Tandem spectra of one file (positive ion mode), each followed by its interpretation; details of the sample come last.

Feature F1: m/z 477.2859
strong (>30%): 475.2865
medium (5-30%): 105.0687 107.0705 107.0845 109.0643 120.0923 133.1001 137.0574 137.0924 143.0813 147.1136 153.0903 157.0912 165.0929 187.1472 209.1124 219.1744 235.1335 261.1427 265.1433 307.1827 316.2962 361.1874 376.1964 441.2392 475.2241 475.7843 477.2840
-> Low-mass fragments fit 143.0813 C6H11N2O2+, 107.0705 C4H11O3+. Retention time: 295 s.

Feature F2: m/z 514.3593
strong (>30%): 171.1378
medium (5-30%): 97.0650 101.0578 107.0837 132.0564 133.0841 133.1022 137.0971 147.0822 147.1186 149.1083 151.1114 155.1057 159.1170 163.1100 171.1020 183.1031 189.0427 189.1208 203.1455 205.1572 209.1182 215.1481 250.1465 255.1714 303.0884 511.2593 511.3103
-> Low-mass fragments fit 171.1020 C9H15O3+, 159.1170 C12H15+, 137.0971 C9H13O+. Retention time: 297 s.

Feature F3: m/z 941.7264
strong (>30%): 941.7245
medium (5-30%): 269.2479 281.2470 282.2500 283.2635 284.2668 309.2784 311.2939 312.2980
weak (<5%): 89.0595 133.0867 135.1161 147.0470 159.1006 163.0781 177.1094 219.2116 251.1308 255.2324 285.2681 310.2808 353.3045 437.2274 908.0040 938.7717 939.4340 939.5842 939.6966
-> [M+Na]+ of C52H102O12; probably CCCCCCCCCCCCCCCCCC(=O)OCCOCCOCCOCCOCCOCCOCCOCCOCCOC(=O)CCCCCCCCCCCCCCC or a near isomer. Likely class: Glycerolipids. This ion alone may not settle the call. Confidence 0.70. Retention time: 583 s.
Peaks:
- m/z 135.1161 C10H15+
- m/z 159.1006 C8H15O3+
- m/z 219.2116 C16H27+
- m/z 255.2324 C16H31O2+
- m/z 269.2479 C17H33O2+
- m/z 283.2635 C18H35O2+
- m/z 311.2939 C20H39O2+
- m/z 941.7245 C52H102NaO12+ (precursor)

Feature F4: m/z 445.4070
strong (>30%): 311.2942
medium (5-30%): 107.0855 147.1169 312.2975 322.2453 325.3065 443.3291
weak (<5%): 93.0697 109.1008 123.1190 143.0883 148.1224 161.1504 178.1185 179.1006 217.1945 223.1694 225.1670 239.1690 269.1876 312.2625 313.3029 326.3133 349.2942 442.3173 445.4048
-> Low-mass fragments fit 147.1169 C11H15+, 107.0855 C8H11+. Retention time: 435 s.

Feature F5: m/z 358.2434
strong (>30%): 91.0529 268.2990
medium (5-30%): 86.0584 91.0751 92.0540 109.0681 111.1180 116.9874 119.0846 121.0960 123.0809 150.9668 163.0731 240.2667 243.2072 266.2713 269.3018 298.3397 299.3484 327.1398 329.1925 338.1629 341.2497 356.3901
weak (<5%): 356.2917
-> Low-mass fragments fit 123.0809 C8H11O+, 91.0751 C4H11O2+. Retention time: 428 s.

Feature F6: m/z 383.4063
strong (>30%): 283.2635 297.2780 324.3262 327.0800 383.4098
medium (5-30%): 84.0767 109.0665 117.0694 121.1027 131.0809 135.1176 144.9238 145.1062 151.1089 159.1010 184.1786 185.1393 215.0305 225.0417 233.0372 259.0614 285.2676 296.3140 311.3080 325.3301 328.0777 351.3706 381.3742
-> Low-mass fragments fit 135.1176 C10H15+, 131.0809 C5H11N2O2+, 117.0694 C9H9+. Retention time: 407 s.

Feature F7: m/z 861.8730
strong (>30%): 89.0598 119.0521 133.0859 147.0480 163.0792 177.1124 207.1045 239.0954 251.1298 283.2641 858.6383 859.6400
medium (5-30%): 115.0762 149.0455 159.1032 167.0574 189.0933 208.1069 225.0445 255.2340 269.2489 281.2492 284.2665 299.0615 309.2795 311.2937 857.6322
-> Low-mass fragments fit 115.0762 C6H11O2+, 89.0598 C4H9O2+. Possible markers: 89.0598 (polyethylene glycol unit). Retention time: 578 s.

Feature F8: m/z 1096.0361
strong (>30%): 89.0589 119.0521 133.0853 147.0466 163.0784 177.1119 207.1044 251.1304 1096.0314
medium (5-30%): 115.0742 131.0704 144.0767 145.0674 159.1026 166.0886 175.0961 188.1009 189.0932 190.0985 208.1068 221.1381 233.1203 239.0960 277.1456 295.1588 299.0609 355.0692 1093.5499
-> Low-mass fragments fit 159.1026 C8H15O3+, 89.0589 C4H9O2+. Possible markers: 89.0589 (polyethylene glycol unit). Retention time: 586 s.

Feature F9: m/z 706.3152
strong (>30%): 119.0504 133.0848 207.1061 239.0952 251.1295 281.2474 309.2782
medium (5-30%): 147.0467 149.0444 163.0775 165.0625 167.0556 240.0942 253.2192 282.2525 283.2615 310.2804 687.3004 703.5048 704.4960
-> Unknown. Retention time: 575 s.

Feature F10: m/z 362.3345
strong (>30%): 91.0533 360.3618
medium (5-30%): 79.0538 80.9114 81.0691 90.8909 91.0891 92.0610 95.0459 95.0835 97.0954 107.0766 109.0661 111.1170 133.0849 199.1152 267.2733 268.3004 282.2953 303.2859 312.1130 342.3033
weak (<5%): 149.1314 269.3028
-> Low-mass fragments fit 111.1170 C8H15+, 81.0691 C6H9+, 79.0538 C6H7+. Retention time: 458 s.

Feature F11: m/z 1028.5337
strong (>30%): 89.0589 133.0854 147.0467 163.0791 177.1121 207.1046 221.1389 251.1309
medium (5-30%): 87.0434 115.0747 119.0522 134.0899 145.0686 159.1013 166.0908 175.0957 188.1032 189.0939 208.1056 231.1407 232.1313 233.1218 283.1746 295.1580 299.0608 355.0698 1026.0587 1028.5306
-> Low-mass fragments fit 89.0589 C4H9O2+, 87.0434 C4H7O2+. Possible markers: 89.0589 (polyethylene glycol unit). Retention time: 503 s.

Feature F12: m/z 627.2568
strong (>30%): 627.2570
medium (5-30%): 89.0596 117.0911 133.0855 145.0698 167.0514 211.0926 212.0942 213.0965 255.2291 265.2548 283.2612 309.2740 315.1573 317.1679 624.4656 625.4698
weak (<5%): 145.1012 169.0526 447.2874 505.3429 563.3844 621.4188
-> Low-mass fragments fit 145.1012 C11H13+, 89.0596 C4H9O2+. Possible markers: 89.0596 (polyethylene glycol unit). Retention time: 549 s.

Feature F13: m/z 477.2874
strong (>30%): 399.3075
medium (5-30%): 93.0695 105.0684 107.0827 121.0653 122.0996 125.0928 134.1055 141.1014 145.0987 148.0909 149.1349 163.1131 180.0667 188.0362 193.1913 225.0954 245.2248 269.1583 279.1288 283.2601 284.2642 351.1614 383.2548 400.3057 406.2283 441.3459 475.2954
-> Low-mass fragments fit 121.0653 C8H9O+, 93.0695 C7H9+. Retention time: 367 s.

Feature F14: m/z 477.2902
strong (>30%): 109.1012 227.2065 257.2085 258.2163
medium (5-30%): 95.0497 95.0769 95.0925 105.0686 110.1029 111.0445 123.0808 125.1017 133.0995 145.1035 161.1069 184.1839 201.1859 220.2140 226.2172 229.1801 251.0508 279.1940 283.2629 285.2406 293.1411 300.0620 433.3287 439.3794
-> Low-mass fragments fit 161.1069 C10H13N2+, 123.0808 C8H11O+, 111.0445 C6H7O2+, 109.1012 C8H13+, 95.0497 C6H7O+. Retention time: 532 s.

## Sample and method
Organism: Homo sapiens
Mass spectrometer: maXis
Time: lab visit
Clinical group: transplant recipients, chronic illness
Treatment: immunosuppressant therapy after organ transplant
Side: Left
Method: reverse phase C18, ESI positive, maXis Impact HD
Material: hand skin swab
Extract: methanol 100%
Data set: ImmunosuppressantStudy Skin mzXML PUBLIC
Accession: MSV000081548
